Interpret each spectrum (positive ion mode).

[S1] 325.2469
{"mz": 91.054, "i": 16} = C7H7+
{"mz": 95.085, "i": 44} = C7H11+
{"mz": 105.033, "i": 29} = C7H5O+
{"mz": 109.101, "i": 34} = C8H13+
{"mz": 114.091, "i": 20} = C6H12NO+
{"mz": 117.070, "i": 16} = C9H9+
{"mz": 121.064, "i": 17} = C8H9O+
{"mz": 121.101, "i": 21} = C9H13+
{"mz": 123.117, "i": 29} = C9H15+
{"mz": 128.107, "i": 18} = C7H14NO+
{"mz": 135.117, "i": 24} = C10H15+
{"mz": 149.060, "i": 16} = C9H9O2+
{"mz": 149.133, "i": 25} = C11H17+
{"mz": 163.148, "i": 19} = C12H19+
{"mz": 196.133, "i": 17} = C11H18NO2+
{"mz": 205.101, "i": 100}
{"mz": 262.216, "i": 24} = C17H28NO+ (loss of CH5NO2)
{"mz": 268.120, "i": 30}
{"mz": 269.128, "i": 65}
{"mz": 289.252, "i": 25}
{"mz": 290.211, "i": 18} = C18H28NO2+ (loss of H2O + NH3)
{"mz": 307.262, "i": 94}
ID: Best ion formula, uncertain: C18H33N2O3+. This scan alone may not settle the call. Retention 14.4 min.

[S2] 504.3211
{"mz": 128.953, "i": 3}
{"mz": 319.109, "i": 7} = C17H20O4P+
{"mz": 375.171, "i": 100} = C21H28O4P+
{"mz": 431.233, "i": 67} = C25H36O4P+ (loss of C4H11N)
{"mz": 447.165, "i": 2}
{"mz": 448.172, "i": 9}
{"mz": 487.296, "i": 20} = C29H44O4P+ (loss of NH3)
ID: Best ion formula, uncertain: C29H47NO4P+. Retention 14.5 min.
Ranked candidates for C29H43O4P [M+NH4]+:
  CC(C)(C)c1cc2c(c(C(C)(C)C)c1)OP(=O)(O)Oc1c(cc(C(C)(C)C)cc1C(C)(C)C)C2: 0.47
  other: 0.53

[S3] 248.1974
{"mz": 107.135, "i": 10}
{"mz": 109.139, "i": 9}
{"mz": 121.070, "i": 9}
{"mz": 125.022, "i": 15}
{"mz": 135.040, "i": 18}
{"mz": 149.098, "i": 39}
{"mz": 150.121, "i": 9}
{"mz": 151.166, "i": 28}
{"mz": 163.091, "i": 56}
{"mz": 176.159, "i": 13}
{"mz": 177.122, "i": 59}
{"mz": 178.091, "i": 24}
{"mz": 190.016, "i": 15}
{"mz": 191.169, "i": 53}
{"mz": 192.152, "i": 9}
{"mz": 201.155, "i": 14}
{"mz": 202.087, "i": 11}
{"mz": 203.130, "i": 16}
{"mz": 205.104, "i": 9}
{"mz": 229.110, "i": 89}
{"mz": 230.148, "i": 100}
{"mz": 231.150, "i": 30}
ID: Best ion formula, uncertain: C14H27NNaO+. Another ion of the same compound would help confirm this. Much of the strong signal is not assigned to this ion. Retention 14.5 min.

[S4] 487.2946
{"mz": 319.109, "i": 18} = C17H20O4P+
{"mz": 375.171, "i": 100} = C21H28O4P+
{"mz": 431.233, "i": 16} = C25H36O4P+ (loss of C4H8)
ID: Tentatively CC(C)(C)c1cc2c(c(C(C)(C)C)c1)OP(=O)(O)Oc1c(cc(C(C)(C)C)cc1C(C)(C)C)C2 (C29H43O4P, [M+H]+). Likely class: Organic phosphoric acids and derivatives. Retention 14.5 min.
Ranked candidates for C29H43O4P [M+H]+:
  CC(C)(C)c1cc2c(c(C(C)(C)C)c1)OP(=O)(O)Oc1c(cc(C(C)(C)C)cc1C(C)(C)C)C2: 0.54
  CC(C)(C)c1ccc2c(C(C)(C)C)c1Cc1c(C(C)(C)C)ccc(c1C(C)(C)C)OP(=O)(O)O2: 0.04
  COP1(=O)Oc2c(cc(C(C)(C)C)cc2C(C)(C)C)-c2cc(C(C)(C)C)cc(C(C)(C)C)c2O1: 0.04
  CC(C)(C)c1cc2c(c(C(C)(C)C)c1)Cc1c(cc(C(C)(C)C)cc1C(C)(C)C)OP(=O)(O)O2: 0.04
  other: 0.34

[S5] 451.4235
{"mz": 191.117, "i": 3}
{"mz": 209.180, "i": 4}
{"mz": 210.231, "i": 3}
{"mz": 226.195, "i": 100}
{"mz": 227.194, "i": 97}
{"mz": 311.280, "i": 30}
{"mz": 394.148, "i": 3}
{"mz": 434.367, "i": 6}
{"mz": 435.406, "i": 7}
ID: Ion formula C28H55N2O2+; adduct and structure open. This scan alone may not settle the call. Retention 14.6 min.

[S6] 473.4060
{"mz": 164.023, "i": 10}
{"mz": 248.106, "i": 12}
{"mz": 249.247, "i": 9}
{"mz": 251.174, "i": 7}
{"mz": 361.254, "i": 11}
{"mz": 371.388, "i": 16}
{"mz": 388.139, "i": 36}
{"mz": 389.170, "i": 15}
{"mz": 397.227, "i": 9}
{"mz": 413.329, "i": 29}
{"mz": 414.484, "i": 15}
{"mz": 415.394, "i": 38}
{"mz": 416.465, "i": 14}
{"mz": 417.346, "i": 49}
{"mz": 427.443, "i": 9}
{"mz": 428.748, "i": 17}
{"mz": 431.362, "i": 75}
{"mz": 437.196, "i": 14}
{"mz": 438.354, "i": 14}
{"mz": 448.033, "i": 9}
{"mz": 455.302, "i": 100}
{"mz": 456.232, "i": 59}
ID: Best ion formula, uncertain: C28H54N2NaO2+. Another ion of the same compound would help confirm this. Retention 14.7 min.

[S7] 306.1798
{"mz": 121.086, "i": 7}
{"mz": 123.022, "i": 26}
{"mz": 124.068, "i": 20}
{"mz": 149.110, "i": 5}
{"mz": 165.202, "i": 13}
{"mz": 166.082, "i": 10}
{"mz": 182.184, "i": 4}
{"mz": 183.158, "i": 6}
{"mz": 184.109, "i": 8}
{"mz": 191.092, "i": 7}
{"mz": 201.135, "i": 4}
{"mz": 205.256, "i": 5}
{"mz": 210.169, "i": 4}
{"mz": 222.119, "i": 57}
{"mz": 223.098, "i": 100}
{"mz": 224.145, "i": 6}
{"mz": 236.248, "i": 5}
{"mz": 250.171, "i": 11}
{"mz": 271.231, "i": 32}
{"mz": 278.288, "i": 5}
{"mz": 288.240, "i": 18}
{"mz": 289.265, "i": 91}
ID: Best ion formula, uncertain: C16H24N3O3+. This scan alone may not settle the call. Much of the strong signal is not assigned to this ion. Retention 14.7 min.

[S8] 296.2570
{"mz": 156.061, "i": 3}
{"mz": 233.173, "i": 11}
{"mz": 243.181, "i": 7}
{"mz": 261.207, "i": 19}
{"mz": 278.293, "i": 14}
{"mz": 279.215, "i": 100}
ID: Ion formula C18H34NO2+; adduct and structure open. This scan alone may not settle the call. Much of the strong signal is not assigned to this ion. Retention 14.9 min.

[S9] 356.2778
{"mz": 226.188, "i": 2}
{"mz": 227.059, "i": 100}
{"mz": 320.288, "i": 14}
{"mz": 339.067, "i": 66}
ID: Best ion formula, uncertain: C20H38NO4+. Much of the strong signal is not assigned to this ion. Retention 14.9 min.

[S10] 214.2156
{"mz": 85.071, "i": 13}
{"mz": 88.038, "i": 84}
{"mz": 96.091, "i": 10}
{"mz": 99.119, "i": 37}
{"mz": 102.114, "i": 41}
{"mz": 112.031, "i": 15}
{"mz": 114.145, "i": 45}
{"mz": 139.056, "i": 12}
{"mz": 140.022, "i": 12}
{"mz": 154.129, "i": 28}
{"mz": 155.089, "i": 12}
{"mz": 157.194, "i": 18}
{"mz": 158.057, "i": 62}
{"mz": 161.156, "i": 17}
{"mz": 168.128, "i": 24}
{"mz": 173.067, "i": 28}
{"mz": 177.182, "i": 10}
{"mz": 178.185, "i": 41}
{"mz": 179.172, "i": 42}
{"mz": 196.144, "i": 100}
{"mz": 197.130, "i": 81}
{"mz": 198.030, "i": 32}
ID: Best ion formula, uncertain: C13H28NO+. This scan alone may not settle the call. Much of the strong signal is not assigned to this ion. Retention 15.0 min.

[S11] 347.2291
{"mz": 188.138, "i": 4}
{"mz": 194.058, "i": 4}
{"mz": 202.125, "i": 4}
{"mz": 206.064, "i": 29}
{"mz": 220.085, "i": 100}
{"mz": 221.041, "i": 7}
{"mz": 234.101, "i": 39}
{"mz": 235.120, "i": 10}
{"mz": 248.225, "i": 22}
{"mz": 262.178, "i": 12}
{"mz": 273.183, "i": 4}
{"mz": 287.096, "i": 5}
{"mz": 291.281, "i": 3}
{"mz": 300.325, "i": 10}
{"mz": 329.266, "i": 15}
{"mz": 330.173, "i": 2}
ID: Best ion formula, uncertain: C18H32N2NaO3+. Another ion of the same compound would help confirm this. Much of the strong signal is not assigned to this ion. Retention 15.0 min.

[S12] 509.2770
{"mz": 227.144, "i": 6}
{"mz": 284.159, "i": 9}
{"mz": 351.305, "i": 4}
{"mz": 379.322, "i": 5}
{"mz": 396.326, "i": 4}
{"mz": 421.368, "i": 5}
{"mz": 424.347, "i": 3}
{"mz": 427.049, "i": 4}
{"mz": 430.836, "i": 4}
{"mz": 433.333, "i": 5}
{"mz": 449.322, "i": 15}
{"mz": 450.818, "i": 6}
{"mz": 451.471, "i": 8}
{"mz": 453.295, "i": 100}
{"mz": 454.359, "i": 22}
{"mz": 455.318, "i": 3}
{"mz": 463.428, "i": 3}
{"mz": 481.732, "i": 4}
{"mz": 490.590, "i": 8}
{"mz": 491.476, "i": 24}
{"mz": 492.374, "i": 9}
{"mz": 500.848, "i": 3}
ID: Best ion formula, uncertain: C29H43NaO4P+. Another ion of the same compound would help confirm this. Retention 15.0 min.

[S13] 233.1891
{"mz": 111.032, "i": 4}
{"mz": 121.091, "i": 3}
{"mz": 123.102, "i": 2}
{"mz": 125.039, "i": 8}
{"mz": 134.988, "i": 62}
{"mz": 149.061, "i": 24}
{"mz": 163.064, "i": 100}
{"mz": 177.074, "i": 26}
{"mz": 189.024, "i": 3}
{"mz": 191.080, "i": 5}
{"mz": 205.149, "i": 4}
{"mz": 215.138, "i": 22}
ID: Ion formula C16H25O+; adduct and structure open. This scan alone may not settle the call. Much of the strong signal is not assigned to this ion. Retention 15.1 min.

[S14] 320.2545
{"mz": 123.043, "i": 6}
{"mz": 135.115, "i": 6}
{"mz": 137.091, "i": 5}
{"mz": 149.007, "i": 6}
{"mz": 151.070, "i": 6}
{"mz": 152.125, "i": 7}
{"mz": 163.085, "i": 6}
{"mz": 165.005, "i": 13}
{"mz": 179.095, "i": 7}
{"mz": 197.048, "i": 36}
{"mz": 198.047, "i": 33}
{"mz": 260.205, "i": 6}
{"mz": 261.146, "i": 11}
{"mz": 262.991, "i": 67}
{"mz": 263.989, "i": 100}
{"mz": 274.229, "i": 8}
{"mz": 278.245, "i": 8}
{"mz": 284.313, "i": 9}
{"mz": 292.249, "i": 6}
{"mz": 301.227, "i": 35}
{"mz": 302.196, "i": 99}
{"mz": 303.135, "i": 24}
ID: Best ion formula, uncertain: C18H35NNaO2+. Another ion of the same compound would help confirm this. Retention 15.1 min.

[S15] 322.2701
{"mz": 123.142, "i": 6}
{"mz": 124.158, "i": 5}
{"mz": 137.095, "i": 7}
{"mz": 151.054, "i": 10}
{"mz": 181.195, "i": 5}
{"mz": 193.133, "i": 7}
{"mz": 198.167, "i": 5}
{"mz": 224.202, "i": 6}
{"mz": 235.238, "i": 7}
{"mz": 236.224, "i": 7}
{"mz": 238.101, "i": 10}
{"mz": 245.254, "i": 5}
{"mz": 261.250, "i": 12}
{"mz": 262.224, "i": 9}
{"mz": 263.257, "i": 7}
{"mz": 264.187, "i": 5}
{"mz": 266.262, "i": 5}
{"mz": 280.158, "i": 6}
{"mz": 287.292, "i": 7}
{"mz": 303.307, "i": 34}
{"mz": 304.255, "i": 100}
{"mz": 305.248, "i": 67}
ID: Best ion formula, uncertain: C18H37NNaO2+. Another ion of the same compound would help confirm this. Retention 15.2 min.

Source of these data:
Sample origin: Homo sapiens
Acquired on: LTQ Orbitrap Velos
Sample metadata: material: Calu-3 2B4 cells; method: lipidomics, positive mode; treatment: mock infection; time: 18 hours
Title: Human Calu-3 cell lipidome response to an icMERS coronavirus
